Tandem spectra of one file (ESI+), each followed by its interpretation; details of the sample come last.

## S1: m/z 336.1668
84.0810 28 C5H10N+
86.0966 40 C5H12N+
88.0395 16 C3H6NO2+
120.0809 15 C8H10N+
125.0473 69 C6H7NO2+•
130.0865 16 C6H12NO2+
137.0601 26 C8H9O2+
146.0602 21 C9H8NO+
147.0445 22 C9H7O2+
162.0553 51 C9H8NO2+
167.0817 16 C8H11N2O2+
179.0706 30 C10H11O3+
184.0609 13 C8H10NO4+
190.0502 33 C10H8NO3+
194.1178 62 C11H16NO2+
207.0768 21 C10H11N2O3+
240.1231 48 C12H18NO4+
267.8833 18
272.1496 71
295.8785 24
300.1445 100
318.1553 57
Result: Ion C15H22N5O4+, likely [M+H]+ of C15H21N5O4; structure open. Confidence 0.76. tR 0.8 min.

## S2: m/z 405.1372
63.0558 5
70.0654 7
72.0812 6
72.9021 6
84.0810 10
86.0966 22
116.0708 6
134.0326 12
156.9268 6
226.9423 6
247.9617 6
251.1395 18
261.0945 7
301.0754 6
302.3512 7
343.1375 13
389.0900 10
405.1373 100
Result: Low-mass fragments fit 116.0708 C5H10NO2+, 86.0966 C5H12N+, 84.0810 C5H10N+, 72.0812 C4H10N+, 70.0654 C4H8N+. Commonly read as 86.0966 (leucine or isoleucine immonium), 84.0810 (lysine or pipecolate immonium), 70.0654 (proline immonium), though other structures fit. No formula scored well. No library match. tR 0.8 min.

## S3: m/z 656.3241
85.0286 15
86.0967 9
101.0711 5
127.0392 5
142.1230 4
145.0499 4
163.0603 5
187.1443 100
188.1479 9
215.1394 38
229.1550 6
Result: Low-mass fragments fit 101.0711 C4H9N2O+, 86.0967 C5H12N+, 85.0286 C4H5O2+. Ranked ion formulas (unconfirmed): C27H50N3O15+ (score 0.09, explains 86%). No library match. tR 1.0 min.

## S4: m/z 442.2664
70.0655 36 C4H8N+
116.0708 10 C5H10NO2+
141.1026 4 C7H13N2O+
169.0973 5 C8H13N2O2+
213.1237 100 C10H17N2O3+
214.1276 10
284.1609 6 C13H22N3O4+
Result: Ion formula probably C20H36N5O6+. Confidence 0.72. tR 1.5 min.

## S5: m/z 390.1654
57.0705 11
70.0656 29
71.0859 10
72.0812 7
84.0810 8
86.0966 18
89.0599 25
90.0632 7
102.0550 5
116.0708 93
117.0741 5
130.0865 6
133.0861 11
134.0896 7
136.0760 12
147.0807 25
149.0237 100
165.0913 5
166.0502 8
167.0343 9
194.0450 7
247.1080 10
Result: Low-mass fragments fit 165.0913 C10H13O2+, 136.0760 C8H10NO+, 133.0861 C6H13O3+, 130.0865 C6H12NO2+, 116.0708 C5H10NO2+, 89.0599 C4H9O2+, 86.0966 C5H12N+, 84.0810 C5H10N+, 72.0812 C4H10N+, 71.0859 C5H11+, 70.0656 C4H8N+, 57.0705 C4H9+. Commonly read as 89.0599 (polyethylene glycol unit), 86.0966 (leucine or isoleucine immonium), 70.0656 (proline immonium), though other structures fit. Ranked ion formulas (unconfirmed): C15H30NNaO7P+ (score 0.10, explains 93%). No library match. tR 2.2 min.

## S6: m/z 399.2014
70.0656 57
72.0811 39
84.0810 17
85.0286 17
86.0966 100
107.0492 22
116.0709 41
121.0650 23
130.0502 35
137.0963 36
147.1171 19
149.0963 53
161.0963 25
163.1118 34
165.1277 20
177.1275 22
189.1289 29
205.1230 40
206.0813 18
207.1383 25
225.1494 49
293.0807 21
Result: Low-mass fragments fit 165.1277 C11H17O+, 163.1118 C11H15O+, 149.0963 C10H13O+, 147.1171 C11H15+, 137.0963 C9H13O+, 130.0502 C5H8NO3+, 121.0650 C8H9O+, 116.0709 C5H10NO2+, 107.0492 C7H7O+, 86.0966 C5H12N+, 85.0286 C4H5O2+, 84.0810 C5H10N+, 72.0811 C4H10N+, 70.0656 C4H8N+. Commonly read as 86.0966 (leucine or isoleucine immonium), 84.0810 (lysine or pipecolate immonium), 70.0656 (proline immonium), though other structures fit. No formula scored well. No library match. tR 2.4 min.

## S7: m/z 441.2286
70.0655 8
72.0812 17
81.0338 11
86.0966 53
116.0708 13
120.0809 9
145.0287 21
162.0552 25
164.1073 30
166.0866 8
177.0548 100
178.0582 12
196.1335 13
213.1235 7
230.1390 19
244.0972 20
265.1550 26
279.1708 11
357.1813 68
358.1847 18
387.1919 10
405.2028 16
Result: Low-mass fragments fit 166.0866 C9H12NO2+, 164.1073 C10H14NO+, 120.0809 C8H10N+, 116.0708 C5H10NO2+, 86.0966 C5H12N+, 81.0338 C5H5O+, 72.0812 C4H10N+, 70.0655 C4H8N+. Commonly read as 86.0966 (leucine or isoleucine immonium), though other structures fit. No formula scored well. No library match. tR 2.4 min.

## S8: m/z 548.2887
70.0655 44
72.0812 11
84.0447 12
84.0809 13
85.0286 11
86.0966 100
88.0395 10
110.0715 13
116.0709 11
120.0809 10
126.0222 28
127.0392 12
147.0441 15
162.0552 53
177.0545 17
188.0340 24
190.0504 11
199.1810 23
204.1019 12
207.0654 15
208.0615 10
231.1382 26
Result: Low-mass fragments fit 127.0392 C6H7O3+, 120.0809 C8H10N+, 116.0709 C5H10NO2+, 110.0715 C5H8N3+, 88.0395 C3H6NO2+, 86.0966 C5H12N+, 85.0286 C4H5O2+, 84.0809 C5H10N+, 84.0447 C4H6NO+, 72.0812 C4H10N+, 70.0655 C4H8N+. Commonly read as 86.0966 (leucine or isoleucine immonium), 70.0655 (proline immonium), though other structures fit. No formula scored well. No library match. tR 2.4 min.

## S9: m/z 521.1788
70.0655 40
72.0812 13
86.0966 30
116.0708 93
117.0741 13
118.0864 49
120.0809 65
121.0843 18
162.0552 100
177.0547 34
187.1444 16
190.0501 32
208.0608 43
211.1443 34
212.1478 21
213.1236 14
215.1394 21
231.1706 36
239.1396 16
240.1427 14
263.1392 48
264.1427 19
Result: Low-mass fragments fit 120.0809 C8H10N+, 118.0864 C5H12NO2+, 116.0708 C5H10NO2+, 86.0966 C5H12N+, 72.0812 C4H10N+, 70.0655 C4H8N+. Commonly read as 120.0809 (phenylalanine immonium), 86.0966 (leucine or isoleucine immonium), 70.0655 (proline immonium), though other structures fit. No formula scored well. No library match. tR 2.7 min.

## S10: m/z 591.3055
70.0655 36 C4H8N+
86.0966 33 C5H12N+
116.0708 100 C5H10NO2+
120.0809 61 C8H10N+
147.0443 8 C9H7O2+
152.0708 10 C8H10NO2+
162.0551 10 C9H8NO2+
170.0814 29 C8H12NO3+
177.0548 19 C10H9O3+
188.0918 19 C8H14NO4+
190.1077 15 C8H16NO4+
207.0653 10 C11H11O4+
213.1235 43 C10H17N2O3+
221.1286 23 C12H17N2O2+
249.1241 17 C13H17N2O3+
263.1393 92 C14H19N2O3+
264.1428 12
265.1550 47 C14H21N2O3+
283.1656 37 C14H23N2O4+
293.1498 25 C15H21N2O4+
301.1762 9 C14H25N2O5+
311.1608 14 C15H23N2O5+
Result: Ion formula probably C29H43N4O9+. This ion alone may not settle the call. Confidence 0.71. tR 2.7 min.

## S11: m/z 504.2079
70.0656 8
81.0702 8 C6H9+
85.0286 26 C4H5O2+
86.0966 17
95.0856 6 C7H11+
105.0701 6 C8H9+
109.0649 6 C7H9O+
116.0708 24
120.0810 20
121.1014 6 C9H13+
126.0222 10
169.1338 10
177.0551 13 C10H9O3+
197.0811 100 C10H13O4+
198.0845 11
207.0654 12 C11H11O4+
213.1601 34
241.1548 15
261.1126 6 C15H17O4+
263.1394 17
293.1387 30 C16H21O5+
294.1421 6
Result: The ion is C22H34NO12+. This scan alone may not settle the call. Confidence 0.97. tR 2.9 min.

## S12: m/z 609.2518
70.0655 9 C4H8N+
84.0810 5 C5H10N+
86.0966 10 C5H12N+
95.0856 6 C7H11+
116.0707 8 C5H10NO2+
119.0858 9 C9H11+
120.0810 6 C8H10N+
126.0221 41 C2H8NO3S+
146.0604 11 C9H8NO+
209.1328 100
210.1360 14
213.1234 12 C10H17N2O3+
227.1433 11 C16H19O+
273.1235 10 C15H17N2O3+
315.2113 10
333.2218 29
335.2375 6
351.2325 16
476.2477 16
477.2499 6
494.2586 8
512.2681 6 C26H42NO7S+
Result: Ion C26H45N2O10S2+, likely [M+NH4]+ of C26H41NO10S2; structure open. Confidence 0.88. tR 3.0 min.

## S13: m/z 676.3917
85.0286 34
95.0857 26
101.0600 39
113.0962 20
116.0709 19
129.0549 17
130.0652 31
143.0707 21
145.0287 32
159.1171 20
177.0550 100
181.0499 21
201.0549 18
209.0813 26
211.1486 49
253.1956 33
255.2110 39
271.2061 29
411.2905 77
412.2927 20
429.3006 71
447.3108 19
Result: Low-mass fragments fit 159.1171 C12H15+, 143.0707 C7H11O3+, 130.0652 C9H8N+, 129.0549 C6H9O3+, 116.0709 C5H10NO2+, 113.0962 C7H13O+, 101.0600 C5H9O2+, 95.0857 C7H11+, 85.0286 C4H5O2+. Commonly read as 130.0652 (indole methylene), though other structures fit. No formula scored well. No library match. tR 3.1 min.

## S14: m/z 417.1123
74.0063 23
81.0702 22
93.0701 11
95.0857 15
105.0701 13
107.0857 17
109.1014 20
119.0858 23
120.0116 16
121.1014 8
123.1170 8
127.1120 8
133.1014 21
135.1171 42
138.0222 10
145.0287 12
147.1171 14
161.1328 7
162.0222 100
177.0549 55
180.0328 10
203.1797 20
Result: Ranked ion formulas (unconfirmed): C20H21N2O6S+ (score 0.78, explains 95%). Top candidate: [M+H]+ of C20H20N2O6S. Under C20H21N2O6S+: assigned ions: 180.0328 C5H10NO4S+, 177.0549 C10H9O3+, 162.0222 C5H8NO3S+, 161.1328 C12H17+, 147.1171 C11H15+, 145.0287 C9H5O2+, 138.0222 C3H8NO3S+, 135.1171 C10H15+, 133.1014 C10H13+, 127.1120 C8H15O+, 123.1170 C9H15+, 121.1014 C9H13+, 120.0116 C3H6NO2S+, 119.0858 C9H11+, 109.1014 C8H13+, 107.0857 C8H11+, 105.0701 C8H9+, 95.0857 C7H11+, 93.0701 C7H9+, 81.0702 C6H9+, 74.0063 C2H4NS+. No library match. tR 3.1 min.

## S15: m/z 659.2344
81.0701 6 C6H9+
95.0856 5 C7H11+
107.0494 5 C7H7O+
113.0962 5 C7H13O+
116.0708 5
141.0184 5 C6H5O4+
145.0287 7 C9H5O2+
167.0705 16 C9H11O3+
177.0549 28 C10H9O3+
181.0497 100 C9H9O4+
182.0531 6
207.0652 6 C11H11O4+
221.0810 8 C12H13O4+
233.0811 9 C13H13O4+
234.1130 16
235.0974 12 C13H15O4+
253.1951 6 C19H25+
261.0759 7 C14H13O5+
271.2054 5 C19H27O+
279.0871 8 C14H15O6+
415.1387 8 C22H23O8+
429.3001 5
Result: Ion formula probably C33H39O14+. Confidence 0.78. tR 3.4 min.

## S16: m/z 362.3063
57.0704 11 C4H9+
58.0657 22 C3H8N+
67.0546 5 C5H7+
69.0703 6 C5H9+
70.0656 6 C4H8N+
72.0811 9 C4H10N+
79.0545 4 C6H7+
81.0701 5 C6H9+
85.0286 10 C4H5O2+
91.0543 54 C7H7+
95.0856 5 C7H11+
105.0699 5 C8H9+
107.0857 5 C8H11+
109.1013 5 C8H13+
149.0235 8
163.0756 9 C10H11O2+
164.0789 7
256.2648 9 C16H34NO+
270.2433 22 C16H32NO2+
271.2464 5
300.2902 10
362.3056 100 C23H40NO2+ (precursor)
Result: Ion formula probably C23H40NO2+. Confidence 0.80. tR 4.2 min.

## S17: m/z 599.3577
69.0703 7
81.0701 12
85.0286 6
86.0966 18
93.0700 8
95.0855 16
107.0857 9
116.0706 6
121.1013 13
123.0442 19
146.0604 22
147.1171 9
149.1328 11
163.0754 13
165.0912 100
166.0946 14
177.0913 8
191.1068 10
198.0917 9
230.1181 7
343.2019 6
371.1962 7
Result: Low-mass fragments fit 149.1328 C11H17+, 147.1171 C11H15+, 123.0442 C7H7O2+, 121.1013 C9H13+, 116.0706 C5H10NO2+, 107.0857 C8H11+, 95.0855 C7H11+, 93.0700 C7H9+, 86.0966 C5H12N+, 85.0286 C4H5O2+, 81.0701 C6H9+, 69.0703 C5H9+. Commonly read as 86.0966 (leucine or isoleucine immonium), though other structures fit. No formula scored well. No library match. tR 4.4 min.

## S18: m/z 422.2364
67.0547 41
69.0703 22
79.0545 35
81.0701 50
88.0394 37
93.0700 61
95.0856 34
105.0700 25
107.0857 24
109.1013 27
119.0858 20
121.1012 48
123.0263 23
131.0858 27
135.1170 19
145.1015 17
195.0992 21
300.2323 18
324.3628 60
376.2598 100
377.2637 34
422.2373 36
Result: Low-mass fragments fit 145.1015 C11H13+, 135.1170 C10H15+, 131.0858 C10H11+, 121.1012 C9H13+, 119.0858 C9H11+, 109.1013 C8H13+, 107.0857 C8H11+, 105.0700 C8H9+, 95.0856 C7H11+, 93.0700 C7H9+, 88.0394 C3H6NO2+, 81.0701 C6H9+, 79.0545 C6H7+, 69.0703 C5H9+, 67.0547 C5H7+. No formula scored well. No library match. tR 4.6 min.

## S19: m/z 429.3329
57.0704 18 C4H9+
60.0813 27 C3H10N+
69.0703 10 C5H9+
71.0859 19 C5H11+
76.0397 11 C2H6NO2+
81.0702 19 C6H9+
83.0857 15 C6H11+
84.0811 9 C5H10N+
85.0286 40 C4H5O2+
85.1013 10 C6H13+
86.0966 13 C5H12N+
90.9767 11
95.0857 35 C7H11+
109.1014 17 C8H13+
123.1171 13 C9H15+
126.0219 8
130.0859 8 C6H12NO2+
133.1014 9 C10H13+
144.1023 11 C7H14NO2+
151.0755 24 C9H11O2+
160.0607 24 C6H10NO4+
429.3327 100 C23H45N2O5+ (precursor)
Result: Ion C23H45N2O5+, likely [M+H]+ of C23H44N2O5; structure open. Likely class: Carboxylic acids and derivatives. Confidence 0.87. tR 4.6 min.
Possible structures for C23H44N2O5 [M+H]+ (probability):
CCCCCCCCCCCCCC(=O)NCC(=O)OC(CC(=O)[O-])C[N+](C)(C)C (in silico), p=0.22
none of these, p=0.78

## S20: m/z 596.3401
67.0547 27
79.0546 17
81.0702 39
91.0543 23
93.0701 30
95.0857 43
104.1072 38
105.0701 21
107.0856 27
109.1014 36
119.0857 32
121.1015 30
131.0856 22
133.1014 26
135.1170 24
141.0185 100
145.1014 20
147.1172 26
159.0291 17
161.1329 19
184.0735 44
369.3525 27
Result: Low-mass fragments fit 161.1329 C12H17+, 159.0291 C6H7O5+, 147.1172 C11H15+, 145.1014 C11H13+, 141.0185 C6H5O4+, 135.1170 C10H15+, 133.1014 C10H13+, 131.0856 C10H11+, 121.1015 C9H13+, 119.0857 C9H11+, 109.1014 C8H13+, 107.0856 C8H11+, 105.0701 C8H9+, 104.1072 C5H14NO+, 95.0857 C7H11+, 93.0701 C7H9+, 91.0543 C7H7+, 81.0702 C6H9+, 79.0546 C6H7+, 67.0547 C5H7+. Commonly read as 104.1072 (choline), 91.0543 (benzyl or tropylium), though other structures fit. No formula scored well. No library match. tR 5.2 min.

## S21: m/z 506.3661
57.0704 15 C4H9+
69.0703 12 C5H9+
71.0732 10
71.0859 16 C5H11+
81.0702 13 C6H9+
85.1013 14 C6H13+
86.0966 97 C5H12N+
87.0443 12 C4H7O2+
88.0394 19 C3H6NO2+
89.0598 25 C4H9O2+
95.0856 11 C7H11+
97.1013 13 C7H13+
104.1071 100 C5H14NO+
125.0000 45
133.0862 14 C6H13O3+
163.0157 22
181.0255 11
184.0734 28
240.0997 11
367.3209 16 C23H43O3+
462.2682 9
506.3597 28
Result: Ion formula probably C24H53NNaO8+. This ion alone may not settle the call. Confidence 0.51. tR 5.6 min.

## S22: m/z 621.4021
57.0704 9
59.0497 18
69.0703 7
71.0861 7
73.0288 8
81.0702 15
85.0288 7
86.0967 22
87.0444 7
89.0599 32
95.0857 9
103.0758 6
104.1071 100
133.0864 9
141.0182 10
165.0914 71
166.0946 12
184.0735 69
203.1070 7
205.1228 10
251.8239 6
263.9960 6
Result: Low-mass fragments fit 165.0914 C10H13O2+, 141.0182 C6H5O4+, 133.0864 C6H13O3+, 104.1071 C5H14NO+, 103.0758 C5H11O2+, 95.0857 C7H11+, 89.0599 C4H9O2+, 87.0444 C4H7O2+, 86.0967 C5H12N+, 85.0288 C4H5O2+, 81.0702 C6H9+, 73.0288 C3H5O2+, 71.0861 C5H11+, 69.0703 C5H9+, 59.0497 C3H7O+, 57.0704 C4H9+. Commonly read as 104.1071 (choline), 89.0599 (polyethylene glycol unit), though other structures fit. Ranked ion formulas (unconfirmed): C36H53N4O5+ (score 0.12, explains 100%). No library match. tR 5.6 min.

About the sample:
Organism: Mus musculus
Acquired on: Q Exactive
Sample: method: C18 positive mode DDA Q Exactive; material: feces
Dataset: Maternal Infant Mouse Antibiotics
